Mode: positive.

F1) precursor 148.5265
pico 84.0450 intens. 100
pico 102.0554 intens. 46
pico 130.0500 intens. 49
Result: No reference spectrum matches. No formula scored well.

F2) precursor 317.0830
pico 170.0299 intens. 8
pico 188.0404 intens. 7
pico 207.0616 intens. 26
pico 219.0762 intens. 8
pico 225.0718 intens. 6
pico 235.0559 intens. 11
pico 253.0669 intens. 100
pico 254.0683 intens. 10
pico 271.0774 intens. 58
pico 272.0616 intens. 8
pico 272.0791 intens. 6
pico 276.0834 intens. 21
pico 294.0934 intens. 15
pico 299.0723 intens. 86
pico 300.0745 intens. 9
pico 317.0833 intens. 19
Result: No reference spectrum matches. Formula candidates: C11H18N4O3PS+ 0.13. Precursor loses H2O to 299.0723, CH2O2 to 271.0774, CH2O2 + H2O to 253.0669.

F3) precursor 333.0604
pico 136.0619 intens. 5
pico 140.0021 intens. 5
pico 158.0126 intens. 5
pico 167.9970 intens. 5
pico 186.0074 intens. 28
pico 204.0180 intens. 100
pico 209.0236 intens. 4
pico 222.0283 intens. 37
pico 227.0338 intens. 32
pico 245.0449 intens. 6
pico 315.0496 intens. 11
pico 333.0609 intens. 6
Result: Likely metal adduct ion. Estimated probability 0.72.

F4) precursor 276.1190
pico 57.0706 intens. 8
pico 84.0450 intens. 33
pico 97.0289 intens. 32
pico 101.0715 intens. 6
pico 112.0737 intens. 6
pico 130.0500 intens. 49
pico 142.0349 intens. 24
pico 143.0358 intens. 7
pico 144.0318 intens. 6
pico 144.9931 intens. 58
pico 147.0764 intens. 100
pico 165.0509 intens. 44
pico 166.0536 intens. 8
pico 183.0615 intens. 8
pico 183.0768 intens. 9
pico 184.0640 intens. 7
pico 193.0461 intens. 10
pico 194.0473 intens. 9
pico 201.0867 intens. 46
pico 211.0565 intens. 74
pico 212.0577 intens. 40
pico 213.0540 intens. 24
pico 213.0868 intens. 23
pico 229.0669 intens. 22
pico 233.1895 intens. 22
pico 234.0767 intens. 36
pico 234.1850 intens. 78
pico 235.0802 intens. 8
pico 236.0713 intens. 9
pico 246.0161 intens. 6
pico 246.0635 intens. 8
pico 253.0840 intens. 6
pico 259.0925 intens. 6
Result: Ion formula probably C10H18N3O6+. Some main peaks are unassigned, so the spectrum may be mixed.

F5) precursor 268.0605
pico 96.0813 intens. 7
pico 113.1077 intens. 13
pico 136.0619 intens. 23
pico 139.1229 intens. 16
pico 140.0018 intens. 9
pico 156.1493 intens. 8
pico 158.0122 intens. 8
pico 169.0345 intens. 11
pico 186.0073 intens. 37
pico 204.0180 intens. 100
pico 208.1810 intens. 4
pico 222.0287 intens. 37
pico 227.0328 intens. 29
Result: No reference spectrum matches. No formula scored well. By mass alone: 136.0619 C5H6N5+, 113.1077 C6H13N2+, 96.0813 C6H10N+.

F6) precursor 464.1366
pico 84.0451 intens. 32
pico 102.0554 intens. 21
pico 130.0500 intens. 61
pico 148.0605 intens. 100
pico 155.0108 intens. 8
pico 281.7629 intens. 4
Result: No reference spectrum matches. No formula scored well. By mass alone: 148.0605 C5H10NO4+, 130.0500 C5H8NO3+, 102.0554 C4H8NO2+.

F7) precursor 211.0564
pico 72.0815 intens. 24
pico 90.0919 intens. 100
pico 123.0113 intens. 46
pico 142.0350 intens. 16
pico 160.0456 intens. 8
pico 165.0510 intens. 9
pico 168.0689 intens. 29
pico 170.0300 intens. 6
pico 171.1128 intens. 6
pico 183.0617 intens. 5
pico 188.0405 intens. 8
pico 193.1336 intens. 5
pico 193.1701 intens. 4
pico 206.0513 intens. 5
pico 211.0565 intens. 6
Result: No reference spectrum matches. No formula scored well.

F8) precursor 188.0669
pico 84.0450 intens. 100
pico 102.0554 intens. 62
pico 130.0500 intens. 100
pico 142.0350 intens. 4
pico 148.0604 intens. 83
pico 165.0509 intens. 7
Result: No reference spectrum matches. No formula scored well. By mass alone: 130.0500 C5H8NO3+, 102.0554 C4H8NO2+.
